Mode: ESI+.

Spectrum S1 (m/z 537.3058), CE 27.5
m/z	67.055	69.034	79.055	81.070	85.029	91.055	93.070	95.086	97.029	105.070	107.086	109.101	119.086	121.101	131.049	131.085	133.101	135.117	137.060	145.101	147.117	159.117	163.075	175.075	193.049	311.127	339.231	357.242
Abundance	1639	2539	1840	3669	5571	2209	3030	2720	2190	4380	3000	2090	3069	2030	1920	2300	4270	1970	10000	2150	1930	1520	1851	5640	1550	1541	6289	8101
annotation	C5H7+	C4H5O+	C6H7+	C6H9+	C4H5O2+	C7H7+	C7H9+	C7H11+	C5H5O2+	C8H9+	C8H11+	C8H13+	C9H11+	C9H13+	C9H7O+	C10H11+	C10H13+	C10H15+	C8H9O2+	C11H13+	C11H15+	C12H15+	C10H11O2+	C11H11O2+	C10H9O4+	-	-	C23H33O3+
Call: Tentatively Actodigin, CC12CCC(OC3OC(CO)C(O)C(O)C3O)CC1CCC1C2CCC2(C)C(C3=CCOC3=O)CCC12O or a related isomer (C29H44O9, [M+H]+).
Ranked candidates for C29H44O9 [M+H]+: Actodigin, CC12CCC(OC3OC(CO)C(O)C(O)C3O)CC1CCC1C2CCC2(C)C(C3=CCOC3=O)CCC12O 0.67; Desglucouzarin, CC12CCC(OC3OC(CO)C(O)C(O)C3O)CC1CCC1C2CCC2(C)C(C3=CC(=O)OC3)CCC12O 0.06; CC12CCC(OCC3OC(O)C(O)C(O)C3O)CC1CCC1C2CCC2(C)C(C3=CC(=O)OC3)CCC12O 0.03; something else 0.24

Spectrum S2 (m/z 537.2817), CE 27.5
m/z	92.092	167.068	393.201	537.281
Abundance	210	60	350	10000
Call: Tentative composition C30H42NaO7+.

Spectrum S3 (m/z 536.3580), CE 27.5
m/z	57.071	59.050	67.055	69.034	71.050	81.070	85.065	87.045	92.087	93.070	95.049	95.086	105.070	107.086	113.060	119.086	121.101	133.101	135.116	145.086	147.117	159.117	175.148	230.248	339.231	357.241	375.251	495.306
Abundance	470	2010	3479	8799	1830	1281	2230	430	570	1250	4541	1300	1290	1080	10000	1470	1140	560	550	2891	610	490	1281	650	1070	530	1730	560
annotation	C4H9+	C3H7O+	C5H7+	C4H5O+	C4H7O+	C6H9+	C5H9O+	C4H7O2+	-	C7H9+	C6H7O+	C7H11+	C8H9+	C8H11+	C6H9O2+	C9H11+	C9H13+	C10H13+	C10H15+	C7H13O3+	C11H15+	C12H15+	C13H19+	C14H32NO+	-	-	-	-
Call: [M+NH4]+ of C30H46O7; probably Somalin, COC1CC(OC2CCC3(C)C(CCC4C3CCC3(C)C(C5=CC(=O)OC5)CCC43O)C2)OC(C)C1O or a near isomer.
Ranked candidates for C30H46O7 [M+NH4]+: Somalin, COC1CC(OC2CCC3(C)C(CCC4C3CCC3(C)C(C5=CC(=O)OC5)CCC43O)C2)OC(C)C1O 0.37; something else 0.63

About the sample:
Study organism: Crataegus pinnatifida
Acquired on: Q Exactive
Project: Reference metabolome of Crataegus pinnatifida, several tissues, redundant spectra removed
